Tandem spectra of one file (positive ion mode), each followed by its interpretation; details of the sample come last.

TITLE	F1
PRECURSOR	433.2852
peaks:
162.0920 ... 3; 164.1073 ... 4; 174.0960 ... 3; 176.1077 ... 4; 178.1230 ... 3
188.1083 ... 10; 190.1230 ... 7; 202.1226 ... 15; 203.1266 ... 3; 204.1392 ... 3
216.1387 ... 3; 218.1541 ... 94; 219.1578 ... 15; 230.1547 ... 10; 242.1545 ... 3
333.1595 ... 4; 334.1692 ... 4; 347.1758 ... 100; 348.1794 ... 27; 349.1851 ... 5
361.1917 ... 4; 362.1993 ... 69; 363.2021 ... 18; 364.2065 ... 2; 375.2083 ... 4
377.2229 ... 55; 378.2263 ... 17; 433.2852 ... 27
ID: Losses from the precursor: C4H8 to 377.2229. Assigned ions: 347.1758 C22H23N2O2+, 218.1541 C14H20NO+. Best ion formula, uncertain: C28H37N2O2+. Confidence 0.70. Observed at 7.5 min.

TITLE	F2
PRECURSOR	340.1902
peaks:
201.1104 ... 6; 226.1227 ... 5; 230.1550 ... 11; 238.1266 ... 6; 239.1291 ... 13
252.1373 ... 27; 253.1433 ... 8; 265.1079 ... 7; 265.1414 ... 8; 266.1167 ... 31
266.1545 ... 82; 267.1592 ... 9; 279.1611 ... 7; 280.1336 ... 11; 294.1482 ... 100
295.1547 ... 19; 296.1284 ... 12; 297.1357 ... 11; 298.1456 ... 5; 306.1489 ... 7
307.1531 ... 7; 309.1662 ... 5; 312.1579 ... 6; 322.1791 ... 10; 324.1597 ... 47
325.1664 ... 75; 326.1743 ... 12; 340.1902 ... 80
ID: Losses from the precursor: H2O to 322.1791, C2H6O to 294.1482. Best ion formula, uncertain: C21H26NO3+. Confidence 0.63. Observed at 7.1 min.

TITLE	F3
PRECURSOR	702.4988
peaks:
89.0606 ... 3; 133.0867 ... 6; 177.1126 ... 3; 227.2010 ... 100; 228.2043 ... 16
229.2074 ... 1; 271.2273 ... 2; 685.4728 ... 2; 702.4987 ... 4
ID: Assigned ions: 227.2010 C14H27O2+, 133.0867 C6H13O3+. [M+NH4]+ of C34H68O13; probably CCCCCCCCCCCC(=O)OCCOCCOCCOCCOCCOCCOCCOCCOCCOCCOCCO or a near isomer. Class: Fatty Acyls. Confidence 0.76. Observed at 7.5 min.
Structure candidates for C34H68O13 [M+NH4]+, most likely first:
  CCCCCCCCCCCC(=O)OCCOCCOCCOCCOCCOCCOCCOCCOCCOCCOCCO (76%)
  something else (24%)

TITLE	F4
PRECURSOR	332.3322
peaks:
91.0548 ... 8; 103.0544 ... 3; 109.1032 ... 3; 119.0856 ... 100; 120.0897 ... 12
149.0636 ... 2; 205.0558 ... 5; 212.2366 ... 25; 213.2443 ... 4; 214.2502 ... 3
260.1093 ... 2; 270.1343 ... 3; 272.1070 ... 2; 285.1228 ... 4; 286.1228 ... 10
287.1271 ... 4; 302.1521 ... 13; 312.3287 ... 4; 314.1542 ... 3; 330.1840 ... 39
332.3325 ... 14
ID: [M]+ of C23H42N; probably Benzyl-dimethyl-tetradecylammonium, CCCCCCCCCCCCCC[N+](C)(C)Cc1ccccc1 or a near isomer. Class: Benzene and substituted derivatives. This scan alone may not settle the call. Confidence 0.90. Observed at 7.5 min.
Structure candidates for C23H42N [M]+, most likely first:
  Benzyl-dimethyl-tetradecylammonium, CCCCCCCCCCCCCC[N+](C)(C)Cc1ccccc1 (90%)
  something else (10%)

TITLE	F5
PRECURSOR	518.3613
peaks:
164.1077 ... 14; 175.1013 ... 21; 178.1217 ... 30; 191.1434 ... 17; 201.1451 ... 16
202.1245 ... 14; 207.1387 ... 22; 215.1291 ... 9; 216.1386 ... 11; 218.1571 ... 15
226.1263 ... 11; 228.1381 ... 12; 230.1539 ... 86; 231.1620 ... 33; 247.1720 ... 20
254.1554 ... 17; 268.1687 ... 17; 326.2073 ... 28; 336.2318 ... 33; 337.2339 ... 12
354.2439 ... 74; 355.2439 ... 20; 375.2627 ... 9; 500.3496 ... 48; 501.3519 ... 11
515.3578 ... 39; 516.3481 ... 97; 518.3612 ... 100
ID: Losses from the precursor: H2O to 500.3496. Candidate ion formulas, none certain: C34H48NO3+ (score 0.66, explains 87%); C29H48N3O5+ (score 0.23, explains 87%). Under C34H48NO3+: main product ions: 500.3496 C34H46NO2+, 354.2439 C23H32NO2+, 336.2318 C23H30NO+, 230.1539 C15H20NO+. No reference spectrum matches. Observed at 6.9 min.

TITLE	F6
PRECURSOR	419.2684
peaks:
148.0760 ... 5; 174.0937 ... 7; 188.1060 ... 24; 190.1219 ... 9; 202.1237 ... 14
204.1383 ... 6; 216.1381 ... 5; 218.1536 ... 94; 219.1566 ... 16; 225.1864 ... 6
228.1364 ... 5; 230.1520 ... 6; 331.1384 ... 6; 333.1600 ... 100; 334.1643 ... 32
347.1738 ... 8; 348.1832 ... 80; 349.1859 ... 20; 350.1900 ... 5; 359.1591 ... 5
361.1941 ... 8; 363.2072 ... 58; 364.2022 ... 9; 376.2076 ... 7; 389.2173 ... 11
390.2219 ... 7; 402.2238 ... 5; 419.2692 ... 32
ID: Losses from the precursor: C4H8 to 363.2072. Fragments: 363.2072 C23H27N2O2+, 333.1600 C21H21N2O2+, 218.1536 C14H20NO+. Best ion formula, uncertain: C27H35N2O2+. Confidence 0.51. Observed at 7.0 min.

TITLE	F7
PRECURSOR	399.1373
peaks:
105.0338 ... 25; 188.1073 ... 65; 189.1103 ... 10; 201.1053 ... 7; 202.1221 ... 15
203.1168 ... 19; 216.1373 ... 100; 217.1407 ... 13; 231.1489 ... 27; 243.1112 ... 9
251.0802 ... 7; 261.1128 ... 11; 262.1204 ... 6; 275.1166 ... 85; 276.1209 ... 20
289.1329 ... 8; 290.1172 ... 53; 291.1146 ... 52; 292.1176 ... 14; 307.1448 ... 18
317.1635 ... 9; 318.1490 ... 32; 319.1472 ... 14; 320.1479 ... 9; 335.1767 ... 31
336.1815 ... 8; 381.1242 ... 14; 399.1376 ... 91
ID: Candidate ion formulas, none certain: C21H23N2O4S+ (score 0.63, explains 90%). If right, neutral C21H22N2O4S, [M+H]+. Under C21H23N2O4S+: fragments: 216.1373 C14H18NO+, 188.1073 C12H14NO+. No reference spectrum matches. Observed at 7.1 min.

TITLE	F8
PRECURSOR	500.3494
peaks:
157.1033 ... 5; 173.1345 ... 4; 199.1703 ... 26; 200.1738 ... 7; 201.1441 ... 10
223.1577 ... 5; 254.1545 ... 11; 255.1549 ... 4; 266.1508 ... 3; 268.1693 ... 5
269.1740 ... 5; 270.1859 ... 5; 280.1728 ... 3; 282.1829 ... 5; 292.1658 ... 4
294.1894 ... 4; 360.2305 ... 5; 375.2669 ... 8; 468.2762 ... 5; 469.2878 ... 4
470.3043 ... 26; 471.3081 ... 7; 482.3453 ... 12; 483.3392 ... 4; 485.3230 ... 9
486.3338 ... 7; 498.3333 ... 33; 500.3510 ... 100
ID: Candidate ion formulas, none certain: C29H46N3O4+ (score 0.10, explains 77%). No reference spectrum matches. Observed at 6.8 min.

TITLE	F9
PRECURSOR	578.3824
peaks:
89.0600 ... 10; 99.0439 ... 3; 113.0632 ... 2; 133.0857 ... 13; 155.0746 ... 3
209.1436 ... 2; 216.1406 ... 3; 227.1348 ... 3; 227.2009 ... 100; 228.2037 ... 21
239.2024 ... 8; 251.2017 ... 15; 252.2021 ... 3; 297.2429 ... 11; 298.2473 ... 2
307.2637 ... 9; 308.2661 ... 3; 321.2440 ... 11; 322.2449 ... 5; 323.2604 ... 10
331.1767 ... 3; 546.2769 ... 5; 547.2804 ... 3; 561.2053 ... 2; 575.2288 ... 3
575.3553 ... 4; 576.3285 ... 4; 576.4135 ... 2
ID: Low-mass fragments fit 89.0600 C4H9O2+. Candidate ion formulas, none certain: C29H57NO8P+ (score 0.18, explains 79%). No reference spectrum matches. Observed at 7.4 min.

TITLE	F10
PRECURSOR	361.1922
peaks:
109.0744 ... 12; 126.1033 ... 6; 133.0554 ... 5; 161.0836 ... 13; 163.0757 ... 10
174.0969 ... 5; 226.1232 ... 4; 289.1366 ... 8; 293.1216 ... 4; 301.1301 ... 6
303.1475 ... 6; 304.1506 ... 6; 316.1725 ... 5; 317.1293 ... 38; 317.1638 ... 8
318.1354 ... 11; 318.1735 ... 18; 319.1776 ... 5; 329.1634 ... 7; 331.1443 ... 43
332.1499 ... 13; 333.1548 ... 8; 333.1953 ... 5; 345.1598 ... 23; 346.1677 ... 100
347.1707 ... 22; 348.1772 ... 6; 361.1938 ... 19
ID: Candidate ion formulas, none certain: C23H25N2O2+ (score 0.58, explains 76%). If right, neutral C23H24N2O2, [M+H]+. Under C23H25N2O2+: peaks explained: 331.1443 C21H19N2O2+, 317.1293 C20H17N2O2+. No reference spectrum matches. Observed at 7.1 min.

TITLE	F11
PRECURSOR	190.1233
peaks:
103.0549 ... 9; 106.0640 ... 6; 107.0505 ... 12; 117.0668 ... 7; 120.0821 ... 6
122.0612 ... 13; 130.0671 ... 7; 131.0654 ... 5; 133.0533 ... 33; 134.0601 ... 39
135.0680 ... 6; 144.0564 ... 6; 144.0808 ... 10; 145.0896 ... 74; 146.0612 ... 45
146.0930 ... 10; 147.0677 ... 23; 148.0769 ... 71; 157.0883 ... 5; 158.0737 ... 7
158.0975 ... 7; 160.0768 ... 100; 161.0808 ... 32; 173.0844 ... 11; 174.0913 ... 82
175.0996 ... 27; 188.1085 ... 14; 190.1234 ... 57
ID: Losses from the precursor: C3H6 to 148.0769, C4H8 to 134.0601, C5H8 to 122.0612. Peaks explained: 174.0913 C11H12NO+, 160.0768 C10H10NO+, 148.0769 C9H10NO+, 146.0612 C9H8NO+, 134.0601 C8H8NO+, 122.0612 C7H8NO+. C12H16NO+; most likely C12H15NO as [M+H]+. No structure assigned. Confidence 0.85. Observed at 7.2 min.
Structure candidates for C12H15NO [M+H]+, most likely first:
  2,2,4-trimethyl-1H-quinolin-6-ol, CC1=CC(C)(C)Nc2ccc(O)cc21 (17%)
  2,2,4-trimethyl-1H-quinolin-7-ol, CC1=CC(C)(C)Nc2cc(O)ccc21 (7%)
  something else (76%)

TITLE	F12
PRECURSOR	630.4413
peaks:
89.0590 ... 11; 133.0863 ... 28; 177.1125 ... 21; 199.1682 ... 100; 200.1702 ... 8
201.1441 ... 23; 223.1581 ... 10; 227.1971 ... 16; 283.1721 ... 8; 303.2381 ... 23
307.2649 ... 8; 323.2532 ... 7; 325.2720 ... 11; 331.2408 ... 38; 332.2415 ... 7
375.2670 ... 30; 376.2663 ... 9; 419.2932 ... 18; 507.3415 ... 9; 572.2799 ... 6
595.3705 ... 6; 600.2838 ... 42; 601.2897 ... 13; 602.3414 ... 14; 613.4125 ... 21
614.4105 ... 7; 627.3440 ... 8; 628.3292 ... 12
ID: Losses from the precursor: NH3 to 613.4125. Low-mass fragments fit 89.0590 C4H9O2+. Formula: undetermined. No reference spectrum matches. Observed at 6.8 min.

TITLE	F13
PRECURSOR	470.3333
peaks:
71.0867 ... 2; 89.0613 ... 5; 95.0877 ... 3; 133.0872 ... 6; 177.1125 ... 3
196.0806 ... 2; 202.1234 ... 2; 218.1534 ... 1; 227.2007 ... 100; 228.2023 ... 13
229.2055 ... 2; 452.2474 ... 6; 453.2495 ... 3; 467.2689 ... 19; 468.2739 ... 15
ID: Candidate ion formulas, none certain: C22H48NO9+ (score 0.09, explains 57%). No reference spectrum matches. Observed at 7.4 min.

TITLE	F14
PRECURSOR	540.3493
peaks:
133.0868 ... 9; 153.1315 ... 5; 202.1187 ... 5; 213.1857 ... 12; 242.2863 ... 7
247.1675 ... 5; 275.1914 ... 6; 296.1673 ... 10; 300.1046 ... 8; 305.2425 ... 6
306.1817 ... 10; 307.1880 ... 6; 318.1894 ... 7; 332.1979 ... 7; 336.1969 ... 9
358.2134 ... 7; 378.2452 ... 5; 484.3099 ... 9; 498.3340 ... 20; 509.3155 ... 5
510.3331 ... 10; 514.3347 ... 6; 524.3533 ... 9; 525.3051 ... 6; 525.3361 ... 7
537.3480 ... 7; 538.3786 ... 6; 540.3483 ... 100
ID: Candidate ion formulas, none certain: C24H50N3O10+ (score 0.13, explains 81%). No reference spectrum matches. Observed at 7.2 min.

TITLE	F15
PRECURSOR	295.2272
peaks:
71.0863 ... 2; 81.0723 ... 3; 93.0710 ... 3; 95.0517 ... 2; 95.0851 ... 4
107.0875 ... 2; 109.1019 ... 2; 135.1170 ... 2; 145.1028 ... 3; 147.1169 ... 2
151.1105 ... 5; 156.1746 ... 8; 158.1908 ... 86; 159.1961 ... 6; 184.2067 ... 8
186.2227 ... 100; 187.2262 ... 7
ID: Ion formula C18H31O3+; adduct and structure open. This scan alone may not settle the call. Some main peaks are unassigned, so the spectrum may be mixed. Observed at 7.3 min.

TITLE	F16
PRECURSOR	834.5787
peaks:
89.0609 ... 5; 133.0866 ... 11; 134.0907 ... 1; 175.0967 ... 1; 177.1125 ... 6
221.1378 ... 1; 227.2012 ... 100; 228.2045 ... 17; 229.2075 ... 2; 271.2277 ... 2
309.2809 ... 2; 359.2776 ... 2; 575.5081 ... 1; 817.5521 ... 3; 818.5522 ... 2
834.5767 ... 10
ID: Assigned ions: 227.2012 C14H27O2+, 177.1125 C8H17O4+, 133.0866 C6H13O3+. [M+NH4]+ of C40H80O16; probably CCCCCCCCCCCC(=O)OCCOCCOCCOCCOCCOCCOCCOCCOCCOCCOCCOCCOCCOCCO or a near isomer. Class: Fatty Acyls. Confidence 0.76. Observed at 7.5 min.
Structure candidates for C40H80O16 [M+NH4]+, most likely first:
  CCCCCCCCCCCC(=O)OCCOCCOCCOCCOCCOCCOCCOCCOCCOCCOCCOCCOCCOCCO (76%)
  something else (24%)

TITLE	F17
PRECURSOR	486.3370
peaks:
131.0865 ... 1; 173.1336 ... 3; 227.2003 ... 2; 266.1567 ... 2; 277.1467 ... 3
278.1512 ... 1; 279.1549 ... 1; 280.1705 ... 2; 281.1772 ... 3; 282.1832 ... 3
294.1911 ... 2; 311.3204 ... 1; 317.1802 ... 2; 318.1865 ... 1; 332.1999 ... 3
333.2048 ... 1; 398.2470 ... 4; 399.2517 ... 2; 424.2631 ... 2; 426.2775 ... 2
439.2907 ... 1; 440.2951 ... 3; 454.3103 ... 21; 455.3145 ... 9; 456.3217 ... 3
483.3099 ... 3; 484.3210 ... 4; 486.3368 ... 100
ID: Losses from the precursor: CH4O to 454.3103, C2H6O to 440.2951. Low-mass fragments fit 173.1336 C13H17+, 131.0865 C10H11+. Formula: undetermined. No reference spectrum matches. Observed at 7.4 min.

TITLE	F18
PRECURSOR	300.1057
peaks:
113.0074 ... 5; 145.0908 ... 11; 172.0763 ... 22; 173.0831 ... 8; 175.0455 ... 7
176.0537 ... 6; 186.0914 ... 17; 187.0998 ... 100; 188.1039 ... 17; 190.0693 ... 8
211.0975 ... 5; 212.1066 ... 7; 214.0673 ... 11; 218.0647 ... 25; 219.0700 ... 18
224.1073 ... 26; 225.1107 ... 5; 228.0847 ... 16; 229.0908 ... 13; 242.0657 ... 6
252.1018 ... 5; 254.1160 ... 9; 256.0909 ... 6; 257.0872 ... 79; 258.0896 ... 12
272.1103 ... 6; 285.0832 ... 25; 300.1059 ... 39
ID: Probably not a sample metabolite as such: calcium adduct ion, CaC11H22N3O2S+. Confidence 0.56. Observed at 7.2 min.

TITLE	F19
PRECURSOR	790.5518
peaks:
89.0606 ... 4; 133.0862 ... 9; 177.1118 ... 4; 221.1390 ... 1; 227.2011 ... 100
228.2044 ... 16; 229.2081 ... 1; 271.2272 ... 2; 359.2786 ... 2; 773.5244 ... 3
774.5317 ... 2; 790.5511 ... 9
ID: Main product ions: 227.2011 C14H27O2+, 177.1118 C8H17O4+, 133.0862 C6H13O3+. [M+NH4]+ of C38H76O15; probably CCCCCCCCCCCC(=O)OCCOCCOCCOCCOCCOCCOCCOCCOCCOCCOCCOCCOCCO or a near isomer. Class: Fatty Acyls. Confidence 0.74. Observed at 7.5 min.
Structure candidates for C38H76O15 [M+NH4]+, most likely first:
  CCCCCCCCCCCC(=O)OCCOCCOCCOCCOCCOCCOCCOCCOCCOCCOCCOCCOCCO (74%)
  something else (26%)

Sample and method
Source given for the study: food metagenome
MS platform: maXis
Sample metadata: extract: ethanol; method: C18 RP-UHPLC, positive mode, maXis Impact
Data set: GFOP - Food - Plate8 normalLQ
Repository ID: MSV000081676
